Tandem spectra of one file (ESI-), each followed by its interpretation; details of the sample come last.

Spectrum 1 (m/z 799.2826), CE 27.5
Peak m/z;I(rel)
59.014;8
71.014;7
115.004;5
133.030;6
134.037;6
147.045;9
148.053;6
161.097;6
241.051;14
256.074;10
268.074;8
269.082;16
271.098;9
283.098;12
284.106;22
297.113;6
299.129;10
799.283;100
Small ions: 115.004 C4H3O4-, 71.014 C3H3O2-, 59.014 C2H3O2-.

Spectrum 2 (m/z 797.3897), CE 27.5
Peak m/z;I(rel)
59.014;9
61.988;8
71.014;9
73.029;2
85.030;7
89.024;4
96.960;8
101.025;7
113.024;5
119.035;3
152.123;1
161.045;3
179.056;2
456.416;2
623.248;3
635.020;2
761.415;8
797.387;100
Neutral losses: HCl to 761.415. Small ions: 119.035 C4H7O4-, 113.024 C5H5O3-, 101.025 C4H5O3-, 89.024 C3H5O3-, 85.030 C4H5O2-, 73.029 C3H5O2-, 71.014 C3H3O2-, 59.014 C2H3O2-.

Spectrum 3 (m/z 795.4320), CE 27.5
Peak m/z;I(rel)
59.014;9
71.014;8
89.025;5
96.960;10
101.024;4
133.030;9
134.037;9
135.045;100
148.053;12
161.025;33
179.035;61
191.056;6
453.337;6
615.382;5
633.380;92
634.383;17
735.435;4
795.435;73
Best ion formula, uncertain: C45H63O12-. Likely class: Prenol lipids.
Fragment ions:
- 795.435 C45H63O12- precursor
- 633.380 C39H53O7- (loss of C6H10O5)
- 453.337 C30H45O3-
- 191.056 C7H11O6-
- 179.035 C9H7O4-
- 161.025 C9H5O3-
- 148.053 C9H8O2-•
- 135.045 C8H7O2-
- 133.030 C8H5O2-
- 89.025 C3H5O3-
- 71.014 C3H3O2-
- 59.014 C2H3O2-

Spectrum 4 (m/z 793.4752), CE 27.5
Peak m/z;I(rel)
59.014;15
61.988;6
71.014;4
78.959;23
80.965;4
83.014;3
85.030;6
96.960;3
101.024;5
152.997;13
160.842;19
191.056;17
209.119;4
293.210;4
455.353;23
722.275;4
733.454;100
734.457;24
Best ion formula, uncertain: C43H69O13-. Likely class: Prenol lipids.
Fragment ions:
- 733.454 C41H65O11- (loss of C2H4O2)
- 455.353 C30H47O3-
- 191.056 C7H11O6-
- 101.024 C4H5O3-
- 85.030 C4H5O2-
- 59.014 C2H3O2-

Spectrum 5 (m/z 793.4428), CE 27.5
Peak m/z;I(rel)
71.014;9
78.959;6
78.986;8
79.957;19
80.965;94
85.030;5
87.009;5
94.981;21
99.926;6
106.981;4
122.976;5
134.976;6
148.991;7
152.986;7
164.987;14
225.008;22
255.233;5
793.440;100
A weak lead: SQDG 30:2;O2, C39H70O14S, [M-H]-.
Fragment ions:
- 793.440 C39H69O14S- precursor
- 255.233 C16H31O2-
- 225.008 C6H9O7S-
- 164.987 C4H5O5S-
- 152.986 C3H5O5S-
- 148.991 C4H5O4S-
- 134.976 C3H3O4S-
- 122.976 C2H3O4S-
- 106.981 C2H3O3S-
- 94.981 CH3O3S-
- 87.009 C3H3O3-
- 85.030 C4H5O2-
- 80.965 HO3S-
- 78.986 CH3O2S-
- 71.014 C3H3O2-

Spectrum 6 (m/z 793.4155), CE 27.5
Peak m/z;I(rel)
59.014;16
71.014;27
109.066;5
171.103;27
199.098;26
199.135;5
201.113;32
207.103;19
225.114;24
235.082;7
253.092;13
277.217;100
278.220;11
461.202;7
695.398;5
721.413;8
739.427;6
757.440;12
Neutral losses: HCl to 757.440. Small ions: 171.103 C9H15O3-, 71.014 C3H3O2-, 59.014 C2H3O2-.

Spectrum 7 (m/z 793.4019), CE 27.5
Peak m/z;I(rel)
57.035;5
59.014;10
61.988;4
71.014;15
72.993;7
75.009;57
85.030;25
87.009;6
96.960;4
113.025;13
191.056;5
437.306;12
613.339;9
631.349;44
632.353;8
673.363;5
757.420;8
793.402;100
Tentatively C=C1CCC2(C(=O)OC3OC(CO)C(O)C(O)C3O)CCC3(C)C(=CCC4C5(C)CCC(OC6OC(C(=O)O)C(O)C(O)C6O)C(C)(CO)C5CCC43C)C2C1 or a related isomer (C41H62O15, [M-H]-).
Fragment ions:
- 793.402 C41H61O15- precursor
- 673.363 C37H53O11- (loss of C4H8O4)
- 631.349 C35H51O10- (loss of C6H10O5)
- 613.339 C35H49O9- (loss of C6H12O6)
- 437.306 C29H41O3-
- 191.056 C7H11O6-
- 113.025 C5H5O3-
- 87.009 C3H3O3-
- 85.030 C4H5O2-
- 75.009 C2H3O3-
- 72.993 C2HO3-
- 71.014 C3H3O2-
- 59.014 C2H3O2-
- 57.035 C3H5O-

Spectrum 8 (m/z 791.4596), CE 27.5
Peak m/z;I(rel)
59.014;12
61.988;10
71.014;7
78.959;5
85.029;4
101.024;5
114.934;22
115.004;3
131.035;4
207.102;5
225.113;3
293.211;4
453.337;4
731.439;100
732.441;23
Best ion formula, uncertain: C43H67O13-.
Fragment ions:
- 731.439 C41H63O11- (loss of C2H4O2)
- 131.035 C5H7O4-
- 101.024 C4H5O3-
- 85.029 C4H5O2-
- 71.014 C3H3O2-
- 59.014 C2H3O2-

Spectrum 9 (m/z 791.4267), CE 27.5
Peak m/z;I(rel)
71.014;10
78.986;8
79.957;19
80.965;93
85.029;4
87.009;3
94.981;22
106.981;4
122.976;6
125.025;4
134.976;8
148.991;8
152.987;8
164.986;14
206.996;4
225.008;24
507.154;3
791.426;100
A weak lead: SQDG 30:3;O2, C39H68O14S, [M-H]-.
Fragment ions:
- 791.426 C39H67O14S- precursor
- 225.008 C6H9O7S-
- 164.986 C4H5O5S-
- 152.987 C3H5O5S-
- 148.991 C4H5O4S-
- 134.976 C3H3O4S-
- 122.976 C2H3O4S-
- 106.981 C2H3O3S-
- 94.981 CH3O3S-
- 80.965 HO3S-
- 78.986 CH3O2S-
- 71.014 C3H3O2-

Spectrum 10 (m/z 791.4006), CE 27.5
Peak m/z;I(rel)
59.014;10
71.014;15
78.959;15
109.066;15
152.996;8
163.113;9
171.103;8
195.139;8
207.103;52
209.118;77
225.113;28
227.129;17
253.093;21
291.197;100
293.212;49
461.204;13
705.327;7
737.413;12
Small ions: 171.103 C9H15O3-, 163.113 C11H15O-, 109.066 C7H9O-, 71.014 C3H3O2-, 59.014 C2H3O2-.

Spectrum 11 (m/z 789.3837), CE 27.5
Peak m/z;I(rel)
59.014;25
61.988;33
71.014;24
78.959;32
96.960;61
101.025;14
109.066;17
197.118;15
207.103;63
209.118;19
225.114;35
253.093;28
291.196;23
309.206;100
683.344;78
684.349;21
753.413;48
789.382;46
Small ions: 109.066 C7H9O-, 101.025 C4H5O3-, 71.014 C3H3O2-, 59.014 C2H3O2-.

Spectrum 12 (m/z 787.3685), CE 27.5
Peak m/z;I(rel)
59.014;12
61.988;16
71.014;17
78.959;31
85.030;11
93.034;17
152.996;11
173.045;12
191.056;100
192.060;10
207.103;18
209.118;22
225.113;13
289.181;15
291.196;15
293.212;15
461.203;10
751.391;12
Small ions: 93.034 C6H5O-, 85.030 C4H5O2-, 71.014 C3H3O2-, 59.014 C2H3O2-.

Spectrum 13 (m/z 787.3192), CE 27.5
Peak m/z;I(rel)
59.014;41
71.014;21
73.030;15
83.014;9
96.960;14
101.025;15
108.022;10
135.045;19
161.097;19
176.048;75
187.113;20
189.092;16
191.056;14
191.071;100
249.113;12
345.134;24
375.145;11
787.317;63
Best ion formula, uncertain: C40H51O16-.
Fragment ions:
- 787.317 C40H51O16- precursor
- 375.145 C20H23O7-
- 345.134 C19H21O6-
- 249.113 C14H17O4-
- 191.071 C11H11O3-
- 191.056 C7H11O6-
- 189.092 C12H13O2-
- 187.113 C13H15O-
- 176.048 C10H8O3-•
- 161.097 C11H13O-
- 135.045 C8H7O2-
- 108.022 C6H4O2-•
- 101.025 C4H5O3-
- 83.014 C4H3O2-
- 73.030 C3H5O2-
- 71.014 C3H3O2-
- 59.014 C2H3O2-

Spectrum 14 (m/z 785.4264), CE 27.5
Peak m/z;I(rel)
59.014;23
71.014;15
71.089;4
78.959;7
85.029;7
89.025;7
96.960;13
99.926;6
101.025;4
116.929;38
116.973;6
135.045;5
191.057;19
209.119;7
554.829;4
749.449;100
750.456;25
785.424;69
Tentatively alpha-Hederin, CC1OC(OC2C(OC3CCC4(C)C(CCC5(C)C4CC=C4C6CC(C)(C)CCC6(C(=O)O)CCC45C)C3(C)CO)OCC(O)C2O)C(O)C(O)C1O or a related isomer (C41H66O12, [M+Cl]-). Likely class: Prenol lipids.
Fragment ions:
- 785.424 C41H66ClO12- precursor
- 750.456 C41H66O12-•
- 749.449 C41H65O12- (loss of HCl)
- 209.119 C12H17O3-
- 191.057 C7H11O6-
- 135.045 C8H7O2-
- 101.025 C4H5O3-
- 89.025 C3H5O3-
- 85.029 C4H5O2-
- 78.959 CClO2-
- 71.014 C3H3O2-
- 59.014 C2H3O2-
Structure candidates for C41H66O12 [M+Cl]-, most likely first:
- alpha-Hederin, CC1OC(OC2C(OC3CCC4(C)C(CCC5(C)C4CC=C4C6CC(C)(C)CCC6(C(=O)O)CCC45C)C3(C)CO)OCC(O)C2O)C(O)C(O)C1O: 15%
- none of these: 85%

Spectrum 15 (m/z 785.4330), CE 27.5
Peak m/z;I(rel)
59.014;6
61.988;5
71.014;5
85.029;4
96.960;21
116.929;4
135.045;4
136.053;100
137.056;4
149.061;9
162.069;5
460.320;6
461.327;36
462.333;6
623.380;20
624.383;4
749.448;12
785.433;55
Best ion formula, uncertain: C40H65O15-.
Fragment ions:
- 785.433 C40H65O15- precursor
- 623.380 C34H55O10- (loss of C6H10O5)
- 461.327 C28H45O5-
- 149.061 C9H9O2-
- 136.053 C8H8O2-•
- 135.045 C8H7O2-
- 71.014 C3H3O2-
- 59.014 C2H3O2-

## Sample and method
Species named by the depositors: Ilex latifolia
Instrument: Q Exactive
Data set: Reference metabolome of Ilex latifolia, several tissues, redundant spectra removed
